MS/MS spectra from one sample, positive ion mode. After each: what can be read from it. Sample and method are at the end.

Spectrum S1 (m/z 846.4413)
SHORT [≤ 5 %]: 460.269 [C26H38NO6+] / 135.081 / 397.201 / 295.117 / 413.888 | MEDIUM [5–20 %]: 846.442 [C48H64NO12+ (precursor)] / 119.086 [C9H11+] / 281.139 [C15H21O5+] | TALL [> 20 %]: 415.211 [C24H31O6+] / 432.238 [C24H34NO6+]
Interpretation: Best ion formula, uncertain: C48H64NO12+. Another ion of the same compound would help confirm this. Estimated probability 0.70. It comes off at 0.8 min.

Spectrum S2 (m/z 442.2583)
MEDIUM [5–20 %]: 207.100 / 119.085 [C9H11+] / 399.249 / 442.259 [C26H36NO5+ (precursor)] / 135.079 [C9H11O+] / 199.110 / 399.206 | TALL [> 20 %]: 397.200 [C24H29O5+ loss of C2H7N] / 435.154 / 263.127 [C15H19O4+]
Interpretation: Best ion formula, uncertain: C26H36NO5+. Another ion of the same compound would help confirm this. Estimated probability 0.60. It comes off at 1.2 min.

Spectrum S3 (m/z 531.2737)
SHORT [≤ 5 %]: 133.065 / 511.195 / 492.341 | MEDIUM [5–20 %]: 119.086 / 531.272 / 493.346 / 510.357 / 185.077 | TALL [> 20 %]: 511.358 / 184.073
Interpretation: Best ion formula, uncertain: C33H39O6+. Another ion of the same compound would help confirm this. Much of the strong signal is not assigned to this ion. It comes off at 2.1 min.

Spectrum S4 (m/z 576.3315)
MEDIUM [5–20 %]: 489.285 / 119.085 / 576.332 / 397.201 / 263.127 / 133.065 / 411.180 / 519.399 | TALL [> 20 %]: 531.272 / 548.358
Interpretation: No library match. No confident formula. Precursor loses C2H7N to 531.272. Small ions: 119.085 C9H11+. It comes off at 2.4 min.

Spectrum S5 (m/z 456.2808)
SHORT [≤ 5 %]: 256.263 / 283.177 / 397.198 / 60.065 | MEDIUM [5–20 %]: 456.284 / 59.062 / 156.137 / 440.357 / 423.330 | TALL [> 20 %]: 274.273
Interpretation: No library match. Candidate ion formulas, none certain: C20H42NO10+ 0.13. It comes off at 1.2 min.

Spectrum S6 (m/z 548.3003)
SHORT [≤ 5 %]: 307.116 | MEDIUM [5–20 %]: 548.300 [C33H42NO6+ (precursor)] / 397.200 [C24H29O5+] / 263.127 [C15H19O4+] / 510.353 / 133.065 [C9H9O+] / 511.356 / 411.179 [C24H27O6+] | TALL [> 20 %]: 531.273 [C33H39O6+ loss of NH3] / 119.086 [C9H11+]
Interpretation: Likely formula C33H38O6 ([M+NH4]+, ion C33H42NO6+). Estimated probability 0.90. It comes off at 2.3 min.

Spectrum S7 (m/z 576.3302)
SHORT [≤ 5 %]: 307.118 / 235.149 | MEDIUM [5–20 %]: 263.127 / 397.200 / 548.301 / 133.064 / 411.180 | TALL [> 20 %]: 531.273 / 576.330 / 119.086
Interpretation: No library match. Candidate ion formulas, none certain: C35H46NO6+ 0.23. Precursor loses C2H7N to 531.273. Small ions: 119.086 C9H11+. It comes off at 2.3 min.

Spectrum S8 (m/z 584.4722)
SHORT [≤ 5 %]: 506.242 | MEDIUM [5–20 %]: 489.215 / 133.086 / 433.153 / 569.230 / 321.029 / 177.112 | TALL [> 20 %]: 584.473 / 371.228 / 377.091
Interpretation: [M+NH4]+ of C30H62O9; a weak lead is CCCCCCCCCCCCCCOCCOCCOCCOCCOCCOCCOCCOCCO or something close to it. It comes off at 2.3 min.

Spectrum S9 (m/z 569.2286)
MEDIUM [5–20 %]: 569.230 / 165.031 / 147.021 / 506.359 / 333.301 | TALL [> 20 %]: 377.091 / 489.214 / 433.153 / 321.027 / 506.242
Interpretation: Best ion formula, uncertain: C33H38KO6+. Another ion of the same compound would help confirm this. It comes off at 2.3 min.

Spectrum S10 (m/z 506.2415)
SHORT [≤ 5 %]: 335.177 / 466.409 / 165.031 | MEDIUM [5–20 %]: 506.243 [C23H42NO7P2+ (precursor)] / 443.334 / 147.020 [C5H8O3P+] | TALL [> 20 %]: 489.217 [C23H39O7P2+ loss of NH3] / 377.092 [C15H23O7P2+] / 433.155 [C19H31O7P2+ loss of C4H11N] / 321.029 [C11H15O7P2+]
Interpretation: Likely formula C23H38O7P2 ([M+NH4]+, ion C23H42NO7P2+). Estimated probability 0.81. It comes off at 2.1 min.
Ranked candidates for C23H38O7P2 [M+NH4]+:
  CC(C)(C)c1cc(C(C)(C)C)c(OP2OCC3(CO2)COP(=O)(O)OC3)c(C(C)(C)C)c1 (in silico) (0.18)
  other (0.82)

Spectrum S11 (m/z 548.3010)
SHORT [≤ 5 %]: 531.386 / 307.117 | MEDIUM [5–20 %]: 511.358 / 397.200 [C24H29O5+] / 263.127 [C15H19O4+] / 133.065 [C9H9O+] / 411.179 [C24H27O6+] | TALL [> 20 %]: 531.273 [C33H39O6+ loss of NH3] / 119.086 [C9H11+] / 548.303 [C33H42NO6+ (precursor)]
Interpretation: Likely formula C33H38O6 ([M+NH4]+, ion C33H42NO6+). Estimated probability 0.89. It comes off at 2.1 min.

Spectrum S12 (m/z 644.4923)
SHORT [≤ 5 %]: 133.086 [C6H13O3+] / 177.112 [C8H17O4+] / 627.467 [C32H67O11+ loss of NH3] / 415.254 [C18H39O10+] / 89.060 [C4H9O2+] / 502.294 | MEDIUM [5–20 %]: 566.321 / 507.247 | TALL [> 20 %]: 644.494 [C32H70NO11+ (precursor)] / 459.280 [C20H43O11+]
Interpretation: Likely formula C32H66O11 ([M+NH4]+, ion C32H70NO11+). Estimated probability 0.88. It comes off at 1.5 min.
Ranked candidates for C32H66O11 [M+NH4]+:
  CCCCCCCCCCCCOCCOCCOCCOCCOCCOCCOCCOCCOCCOCCO (0.35)
  CCCCCCCCCCC(C)OCCOCCOCCOCCOCCOCCOCCOCCOCCOCCO (in silico) (0.03)
  other (0.62)

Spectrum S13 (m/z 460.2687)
SHORT [≤ 5 %]: 295.118 / 133.064 / 147.065 / 397.201 | MEDIUM [5–20 %]: 135.081 [C9H11O+] / 281.138 [C15H21O5+] | TALL [> 20 %]: 460.269 [C26H38NO6+ (precursor)] / 415.212 [C24H31O6+ loss of C2H7N] / 119.086 [C9H11+] / 437.194
Interpretation: Best ion formula, uncertain: C26H38NO6+. Estimated probability 0.59. It comes off at 0.8 min.

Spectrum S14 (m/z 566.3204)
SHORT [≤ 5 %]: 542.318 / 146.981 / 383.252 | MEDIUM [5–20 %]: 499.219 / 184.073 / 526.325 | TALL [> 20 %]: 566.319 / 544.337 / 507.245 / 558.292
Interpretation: Composition C28H50NNaO7P+; not identified further. It comes off at 1.3 min.

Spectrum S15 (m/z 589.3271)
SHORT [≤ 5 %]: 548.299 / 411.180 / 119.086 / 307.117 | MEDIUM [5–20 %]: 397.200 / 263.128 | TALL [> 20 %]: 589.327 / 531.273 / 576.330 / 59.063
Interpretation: Best ion formula, uncertain: C35H45N2O6+. Another ion of the same compound would help confirm this. It comes off at 2.3 min.

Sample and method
Organism: Homo sapiens
Study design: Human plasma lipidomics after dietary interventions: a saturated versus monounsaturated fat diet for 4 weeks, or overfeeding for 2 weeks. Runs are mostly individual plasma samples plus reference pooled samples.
Run details: material: plasma
Data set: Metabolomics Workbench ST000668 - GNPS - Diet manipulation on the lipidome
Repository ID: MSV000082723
